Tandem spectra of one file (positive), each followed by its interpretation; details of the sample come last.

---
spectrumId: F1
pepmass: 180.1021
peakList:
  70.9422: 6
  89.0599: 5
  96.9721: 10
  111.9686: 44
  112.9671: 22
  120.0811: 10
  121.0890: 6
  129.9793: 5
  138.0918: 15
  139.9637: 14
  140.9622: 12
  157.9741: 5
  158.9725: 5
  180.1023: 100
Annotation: Ion formula C10H14NO2+; adduct and structure open. May be an in-source fragment.

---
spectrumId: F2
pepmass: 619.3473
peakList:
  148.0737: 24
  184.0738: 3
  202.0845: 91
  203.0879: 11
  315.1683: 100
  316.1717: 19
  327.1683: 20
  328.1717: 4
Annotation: [M+Na]+ of C33H48N4O6, probably Stercobilinogen, CCC1C(=O)NC(Cc2[nH]c(Cc3[nH]c(CC4NC(=O)C(C)C4CC)c(C)c3CCC(=O)O)c(CCC(=O)O)c2C)C1C. (p = 0.77).
Chance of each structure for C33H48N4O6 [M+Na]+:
  Stercobilinogen, CCC1C(=O)NC(Cc2[nH]c(Cc3[nH]c(CC4NC(=O)C(C)C4CC)c(C)c3CCC(=O)O)c(CCC(=O)O)c2C)C1C, p=77%
  not listed, p=23%
Fragment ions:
  327.1683: C17H24N2NaO3+
  315.1683: C16H24N2NaO3+
  202.0845: C10H13NNaO2+
  148.0737: C7H11NNaO+

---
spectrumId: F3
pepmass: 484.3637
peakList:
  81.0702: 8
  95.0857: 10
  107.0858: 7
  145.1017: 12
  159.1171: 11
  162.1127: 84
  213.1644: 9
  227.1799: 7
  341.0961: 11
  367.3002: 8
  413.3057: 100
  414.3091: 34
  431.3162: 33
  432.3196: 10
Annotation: Best ion formula, uncertain: C27H50NO6+. Class: Steroids and steroid derivatives. (p = 0.83).
Fragment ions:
  431.3162: C27H43O4+ (2 H2O + NH3 lost)
  413.3057: C27H41O3+ (H9NO3 lost)
  367.3002: C26H39O+ (CH11NO5 lost)
  227.1799: C17H23+
  213.1644: C16H21+
  162.1127: C7H16NO3+
  159.1171: C12H15+
  145.1017: C11H13+
  107.0858: C8H11+
  95.0857: C7H11+
  81.0702: C6H9+

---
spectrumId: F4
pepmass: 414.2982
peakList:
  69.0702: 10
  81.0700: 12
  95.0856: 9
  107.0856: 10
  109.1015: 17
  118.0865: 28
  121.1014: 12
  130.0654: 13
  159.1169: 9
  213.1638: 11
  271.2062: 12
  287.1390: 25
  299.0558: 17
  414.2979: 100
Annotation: Low-mass fragments fit 159.1169 C12H15+, 130.0654 C9H8N+, 121.1014 C9H13+, 118.0865 C5H12NO2+, 109.1015 C8H13+, 107.0856 C8H11+, 95.0856 C7H11+, 81.0700 C6H9+, 69.0702 C5H9+. No formula scored well. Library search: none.

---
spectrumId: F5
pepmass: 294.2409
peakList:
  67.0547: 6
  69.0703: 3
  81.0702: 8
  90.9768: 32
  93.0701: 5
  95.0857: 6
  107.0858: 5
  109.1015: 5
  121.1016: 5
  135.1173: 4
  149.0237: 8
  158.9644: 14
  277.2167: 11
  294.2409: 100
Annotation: Low-mass fragments fit 93.0701 C7H9+, 81.0702 C6H9+, 69.0703 C5H9+, 67.0547 C5H7+. No formula scored well. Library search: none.

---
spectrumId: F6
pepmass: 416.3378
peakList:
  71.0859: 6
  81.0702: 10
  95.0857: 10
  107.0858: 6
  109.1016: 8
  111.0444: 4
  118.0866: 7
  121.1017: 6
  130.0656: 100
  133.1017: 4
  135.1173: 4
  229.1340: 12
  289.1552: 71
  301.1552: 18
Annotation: Low-mass fragments fit 130.0656 C9H8N+, 121.1017 C9H13+, 118.0866 C5H12NO2+, 109.1016 C8H13+, 107.0858 C8H11+, 95.0857 C7H11+, 81.0702 C6H9+, 71.0859 C5H11+. No formula scored well. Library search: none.

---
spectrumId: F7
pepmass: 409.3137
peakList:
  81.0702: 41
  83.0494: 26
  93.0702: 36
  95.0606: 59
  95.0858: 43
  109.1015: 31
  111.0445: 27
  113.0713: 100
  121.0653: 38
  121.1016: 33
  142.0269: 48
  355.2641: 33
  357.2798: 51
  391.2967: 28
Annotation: Low-mass fragments fit 121.1016 C9H13+, 121.0653 C8H9O+, 113.0713 C5H9N2O+, 111.0445 C6H7O2+, 109.1015 C8H13+, 95.0858 C7H11+, 95.0606 C5H7N2+, 93.0702 C7H9+, 83.0494 C5H7O+, 81.0702 C6H9+. No formula scored well. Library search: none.

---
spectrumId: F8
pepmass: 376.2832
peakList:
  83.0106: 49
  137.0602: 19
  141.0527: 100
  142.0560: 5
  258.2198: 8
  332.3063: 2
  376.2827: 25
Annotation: Ion C21H39NNaO3+, likely [M+Na]+ of C21H39NO3; structure open. Another ion of the same compound would help confirm this. (p = 0.84).
Fragment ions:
  376.2827: C21H39NNaO3+ (precursor)
  258.2198: C16H29NNa+ (C5H10O3 lost)
  141.0527: C5H10NaO3+
  137.0602: C8H9O2+
  83.0106: C2H4NaO2+

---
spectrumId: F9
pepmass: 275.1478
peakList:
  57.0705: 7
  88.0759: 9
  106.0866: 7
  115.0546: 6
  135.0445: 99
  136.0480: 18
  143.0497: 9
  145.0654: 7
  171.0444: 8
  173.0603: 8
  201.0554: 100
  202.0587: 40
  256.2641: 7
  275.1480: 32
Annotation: Ion formula C16H20NO3+; adduct and structure open. The selected precursor is its M+1 isotope peak. (p = 0.97).

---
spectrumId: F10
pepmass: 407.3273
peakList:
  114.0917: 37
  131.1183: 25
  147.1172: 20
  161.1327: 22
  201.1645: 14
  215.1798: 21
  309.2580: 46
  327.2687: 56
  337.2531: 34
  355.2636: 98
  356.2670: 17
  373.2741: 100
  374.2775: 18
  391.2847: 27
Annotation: Low-mass fragments fit 161.1327 C12H17+, 147.1172 C11H15+, 131.1183 C6H15N2O+, 114.0917 C6H12NO+. Ranked ion formulas (unconfirmed): C24H43N2O3+ (62% of fragment height). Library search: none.

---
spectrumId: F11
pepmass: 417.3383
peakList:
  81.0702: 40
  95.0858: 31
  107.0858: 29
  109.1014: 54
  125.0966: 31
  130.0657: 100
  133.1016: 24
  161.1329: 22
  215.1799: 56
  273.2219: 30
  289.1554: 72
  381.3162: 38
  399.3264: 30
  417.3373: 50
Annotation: Ion formula C27H45O3+; adduct and structure open. (p = 0.93).
Fragment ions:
  417.3373: C27H45O3+ (precursor)
  399.3264: C27H43O2+ (H2O lost)
  381.3162: C27H41O+ (2 H2O lost)
  273.2219: C19H29O+ (C8H16O2 lost)
  215.1799: C16H23+
  161.1329: C12H17+
  133.1016: C10H13+
  125.0966: C8H13O+
  109.1014: C8H13+
  107.0858: C8H11+
  95.0858: C7H11+
  81.0702: C6H9+

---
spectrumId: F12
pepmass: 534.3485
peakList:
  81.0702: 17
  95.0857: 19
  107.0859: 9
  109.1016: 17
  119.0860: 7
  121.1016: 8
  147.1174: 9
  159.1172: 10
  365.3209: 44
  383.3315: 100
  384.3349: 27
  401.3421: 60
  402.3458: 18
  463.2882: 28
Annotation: Ion C27H52NO7S+, likely [M+NH4]+ of C27H48O7S; structure open.

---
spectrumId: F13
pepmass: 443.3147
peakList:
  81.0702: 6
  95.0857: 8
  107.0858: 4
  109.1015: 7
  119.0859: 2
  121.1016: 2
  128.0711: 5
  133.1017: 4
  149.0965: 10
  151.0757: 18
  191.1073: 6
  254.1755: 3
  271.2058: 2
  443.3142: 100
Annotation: Ion C28H43O4+, likely [M+H]+ of C28H42O4; structure open. Class: Prenol lipids. (p = 0.71).
Fragment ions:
  443.3142: C28H43O4+ (precursor)
  271.2058: C19H27O+ (C9H16O3 lost)
  191.1073: C12H15O2+
  151.0757: C9H11O2+
  149.0965: C10H13O+
  133.1017: C10H13+
  121.1016: C9H13+
  119.0859: C9H11+
  109.1015: C8H13+
  107.0858: C8H11+
  95.0857: C7H11+
  81.0702: C6H9+

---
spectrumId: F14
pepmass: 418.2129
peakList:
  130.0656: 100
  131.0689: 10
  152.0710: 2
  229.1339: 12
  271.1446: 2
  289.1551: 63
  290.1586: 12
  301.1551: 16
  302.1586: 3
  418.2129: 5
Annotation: Ion C25H28N3O3+, likely [M+H]+ of C25H27N3O3; structure open. (p = 0.89).
Fragment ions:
  418.2129: C25H28N3O3+ (precursor)
  301.1551: C17H21N2O3+ (C8H7N lost)
  289.1551: C16H21N2O3+ (C9H7N lost)
  229.1339: C14H17N2O+ (C11H11NO2 lost)
  130.0656: C9H8N+

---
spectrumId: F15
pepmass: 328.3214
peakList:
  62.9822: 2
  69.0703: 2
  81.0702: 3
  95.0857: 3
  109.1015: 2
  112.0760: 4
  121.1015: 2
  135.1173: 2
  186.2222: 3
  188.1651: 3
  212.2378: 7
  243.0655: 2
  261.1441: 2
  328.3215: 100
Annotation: Ion C20H42NO2+, likely [M]+ of C20H42NO2; structure open. (p = 0.78).
Fragment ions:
  328.3215: C20H42NO2+ (precursor)
  212.2378: C14H30N+ (C6H12O2 lost)
  188.1651: C10H22NO2+ (C10H20 lost)
  186.2222: C12H28N+ (C8H14O2 lost)
  135.1173: C10H15+ (C10H27NO2 lost)
  121.1015: C9H13+
  112.0760: C6H10NO+
  109.1015: C8H13+
  95.0857: C7H11+
  81.0702: C6H9+
  69.0703: C5H9+

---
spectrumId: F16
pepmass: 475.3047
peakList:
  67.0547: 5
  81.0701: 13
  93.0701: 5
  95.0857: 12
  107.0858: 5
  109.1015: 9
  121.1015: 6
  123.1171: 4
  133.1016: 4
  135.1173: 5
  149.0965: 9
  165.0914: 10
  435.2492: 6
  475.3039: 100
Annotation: Low-mass fragments fit 149.0965 C10H13O+, 135.1173 C10H15+, 133.1016 C10H13+, 123.1171 C9H15+, 121.1015 C9H13+, 109.1015 C8H13+, 107.0858 C8H11+, 95.0857 C7H11+, 93.0701 C7H9+, 81.0701 C6H9+, 67.0547 C5H7+. Ranked ion formulas (unconfirmed): C28H43O6+ (88% of fragment height). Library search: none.

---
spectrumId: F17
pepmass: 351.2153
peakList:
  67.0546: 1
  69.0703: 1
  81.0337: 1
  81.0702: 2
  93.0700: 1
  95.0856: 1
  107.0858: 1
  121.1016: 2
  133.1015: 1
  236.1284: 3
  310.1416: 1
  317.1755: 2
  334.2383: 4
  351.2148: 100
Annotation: Ion C18H32NaO5+, likely [M+Na]+ of C18H32O5; structure open. (p = 0.78).
Fragment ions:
  351.2148: C18H32NaO5+ (precursor)
  133.1015: C10H13+
  121.1016: C9H13+
  107.0858: C8H11+
  95.0856: C7H11+
  93.0700: C7H9+
  81.0702: C6H9+
  81.0337: C5H5O+
  69.0703: C5H9+
  67.0546: C5H7+

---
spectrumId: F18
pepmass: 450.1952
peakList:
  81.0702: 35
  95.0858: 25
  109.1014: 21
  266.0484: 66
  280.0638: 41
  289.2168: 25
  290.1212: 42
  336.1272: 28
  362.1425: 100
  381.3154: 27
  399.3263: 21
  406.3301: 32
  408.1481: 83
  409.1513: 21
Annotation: Best ion formula, uncertain: C23H32NO6S+. (p = 0.69).
Fragment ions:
  408.1481: C20H26NO6S+ (C3H6 lost)
  362.1425: C19H24NO4S+ (C4H8O2 lost)
  336.1272: C17H22NO4S+ (C6H10O2 lost)
  290.1212: C16H20NO2S+ (C7H12O4 lost)
  289.2168: C19H29O2+ (C4H3NO4S lost)
  280.0638: C13H14NO4S+ (C10H18O2 lost)
  266.0484: C12H12NO4S+ (C11H20O2 lost)
  109.1014: C8H13+
  95.0858: C7H11+
  81.0702: C6H9+

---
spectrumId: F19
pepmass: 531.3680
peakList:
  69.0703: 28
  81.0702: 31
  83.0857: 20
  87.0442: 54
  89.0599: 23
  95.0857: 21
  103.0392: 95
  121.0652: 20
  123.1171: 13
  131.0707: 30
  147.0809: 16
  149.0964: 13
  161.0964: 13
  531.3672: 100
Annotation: Low-mass fragments fit 149.0964 C10H13O+, 131.0707 C6H11O3+, 123.1171 C9H15+, 121.0652 C8H9O+, 103.0392 C4H7O3+, 95.0857 C7H11+, 89.0599 C4H9O2+, 87.0442 C4H7O2+, 83.0857 C6H11+, 81.0702 C6H9+, 69.0703 C5H9+. No formula scored well. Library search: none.

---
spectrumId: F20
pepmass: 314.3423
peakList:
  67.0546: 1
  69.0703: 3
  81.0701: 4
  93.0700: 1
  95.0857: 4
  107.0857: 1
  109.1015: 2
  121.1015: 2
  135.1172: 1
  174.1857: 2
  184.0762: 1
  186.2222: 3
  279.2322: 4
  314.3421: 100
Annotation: Low-mass fragments fit 174.1857 C10H24NO+, 109.1015 C8H13+, 107.0857 C8H11+, 95.0857 C7H11+, 93.0700 C7H9+, 81.0701 C6H9+, 69.0703 C5H9+, 67.0546 C5H7+. No formula scored well. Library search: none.

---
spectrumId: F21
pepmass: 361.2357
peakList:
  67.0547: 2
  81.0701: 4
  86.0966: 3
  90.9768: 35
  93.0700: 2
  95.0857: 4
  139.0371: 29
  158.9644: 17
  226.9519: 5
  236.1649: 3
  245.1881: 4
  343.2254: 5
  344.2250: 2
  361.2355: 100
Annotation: Ion C20H34NaO4+, likely [M+Na]+ of C20H34O4; structure open.

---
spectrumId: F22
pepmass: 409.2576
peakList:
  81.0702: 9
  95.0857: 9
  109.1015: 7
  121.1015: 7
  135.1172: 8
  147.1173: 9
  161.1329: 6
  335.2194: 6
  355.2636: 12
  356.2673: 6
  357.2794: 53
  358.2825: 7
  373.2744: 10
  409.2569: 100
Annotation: Low-mass fragments fit 161.1329 C12H17+, 147.1173 C11H15+, 135.1172 C10H15+, 121.1015 C9H13+, 109.1015 C8H13+, 95.0857 C7H11+, 81.0702 C6H9+. No formula scored well. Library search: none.

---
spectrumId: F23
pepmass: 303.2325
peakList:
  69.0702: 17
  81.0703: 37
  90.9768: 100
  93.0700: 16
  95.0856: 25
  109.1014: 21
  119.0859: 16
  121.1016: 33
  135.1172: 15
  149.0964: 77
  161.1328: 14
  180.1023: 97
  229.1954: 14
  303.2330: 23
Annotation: Ion formula C20H31O2+; adduct and structure open. (p = 1.00).
Fragment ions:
  303.2330: C20H31O2+ (precursor)
  229.1954: C17H25+ (C3H6O2 lost)
  161.1328: C12H17+ (C8H14O2 lost)
  149.0964: C10H13O+ (C10H18O lost)
  135.1172: C10H15+ (C10H16O2 lost)
  121.1016: C9H13+ (C11H18O2 lost)
  119.0859: C9H11+ (C11H20O2 lost)
  109.1014: C8H13+ (C12H18O2 lost)
  95.0856: C7H11+
  93.0700: C7H9+
  81.0703: C6H9+
  69.0702: C5H9+

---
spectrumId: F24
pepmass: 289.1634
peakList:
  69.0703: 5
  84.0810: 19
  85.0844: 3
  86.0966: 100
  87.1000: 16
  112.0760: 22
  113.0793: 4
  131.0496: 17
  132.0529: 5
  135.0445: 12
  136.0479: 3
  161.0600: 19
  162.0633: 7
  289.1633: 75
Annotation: [M+H]+ of C17H21NO3, probably Piperanine, O=C(C=CCCc1ccc2c(c1)OCO2)N1CCCCC1. Class: Benzodioxoles. The selected precursor is its M+1 isotope peak. (p = 0.79).

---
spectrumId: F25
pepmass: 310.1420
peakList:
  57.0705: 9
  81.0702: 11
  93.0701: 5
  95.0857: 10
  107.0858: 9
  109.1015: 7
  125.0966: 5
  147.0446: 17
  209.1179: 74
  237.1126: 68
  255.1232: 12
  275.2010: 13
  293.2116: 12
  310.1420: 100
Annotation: [M+Na]+ of C17H21NO3, probably Piperanine, O=C(C=CCCc1ccc2c(c1)OCO2)N1CCCCC1. Class: Benzodioxoles. Another ion of the same compound would help confirm this. (p = 0.80).
Fragment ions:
  310.1420: C17H21NNaO3+ (precursor)
  255.1232: C14H18NNaO2+•
  237.1126: C14H16NNaO+•
  209.1179: C12H17O3+ (C5H4NNa lost)
  147.0446: C9H7O2+ (C8H14NNaO lost)
  125.0966: C8H13O+ (C9H8NNaO2 lost)
  109.1015: C8H13+
  107.0858: C8H11+
  95.0857: C7H11+
  93.0701: C7H9+
  81.0702: C6H9+
  57.0705: C4H9+

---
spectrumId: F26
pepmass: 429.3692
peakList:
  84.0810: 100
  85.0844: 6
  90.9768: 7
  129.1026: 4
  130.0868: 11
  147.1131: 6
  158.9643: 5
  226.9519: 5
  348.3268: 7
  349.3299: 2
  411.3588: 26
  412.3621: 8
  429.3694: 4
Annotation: [M+H]+ of C24H48N2O4; a weak lead is 6-amino-2-(12-hydroxyoctadecanoylamino)hexanoic acid, CCCCCCC(O)CCCCCCCCCCC(=O)NC(CCCCN)C(=O)O or something close to it. Class: Carboxylic acids and derivatives. (p = 0.52).
Chance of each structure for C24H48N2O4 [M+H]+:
  6-amino-2-(12-hydroxyoctadecanoylamino)hexanoic acid, CCCCCCC(O)CCCCCCCCCCC(=O)NC(CCCCN)C(=O)O, p=26%
  CCCCCCC(O)CCCCCCCCCCC(=O)NCCCCC(N)C(=O)O (in silico), p=3%
  not listed, p=71%
Fragment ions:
  429.3694: C24H49N2O4+ (precursor)
  411.3588: C24H47N2O3+ (H2O lost)
  348.3268: C23H42NO+ (CH7NO3 lost)
  147.1131: C6H15N2O2+
  130.0868: C6H12NO2+
  84.0810: C5H10N+

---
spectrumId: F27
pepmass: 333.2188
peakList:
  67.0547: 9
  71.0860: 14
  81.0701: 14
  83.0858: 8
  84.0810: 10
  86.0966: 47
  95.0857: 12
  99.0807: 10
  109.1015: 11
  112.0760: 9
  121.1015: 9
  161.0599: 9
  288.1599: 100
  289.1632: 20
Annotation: Low-mass fragments fit 121.1015 C9H13+, 112.0760 C6H10NO+, 109.1015 C8H13+, 99.0807 C6H11O+, 95.0857 C7H11+, 86.0966 C5H12N+, 84.0810 C5H10N+, 83.0858 C6H11+, 81.0701 C6H9+, 71.0860 C5H11+, 67.0547 C5H7+. Ranked ion formulas (unconfirmed): C19H29N2O3+ (94% of fragment height). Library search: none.

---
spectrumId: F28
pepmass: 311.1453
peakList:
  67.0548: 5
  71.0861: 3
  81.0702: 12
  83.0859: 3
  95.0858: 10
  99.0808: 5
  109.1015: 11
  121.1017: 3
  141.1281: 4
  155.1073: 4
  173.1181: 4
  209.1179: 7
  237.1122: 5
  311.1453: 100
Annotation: Low-mass fragments fit 173.1181 C9H17O3+, 155.1073 C9H15O2+, 141.1281 C9H17O+, 121.1017 C9H13+, 109.1015 C8H13+, 99.0808 C6H11O+, 95.0858 C7H11+, 83.0859 C6H11+, 81.0702 C6H9+, 71.0861 C5H11+, 67.0548 C5H7+. Ranked ion formulas (unconfirmed): C11H23N2O8+ (85% of fragment height). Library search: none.

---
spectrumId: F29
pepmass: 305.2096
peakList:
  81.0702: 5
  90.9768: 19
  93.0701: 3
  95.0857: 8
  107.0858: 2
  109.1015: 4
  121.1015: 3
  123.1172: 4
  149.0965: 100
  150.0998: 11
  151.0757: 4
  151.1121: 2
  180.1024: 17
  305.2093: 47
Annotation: Low-mass fragments fit 149.0965 C10H13O+, 95.0857 C7H11+, 81.0702 C6H9+. No formula scored well. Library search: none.
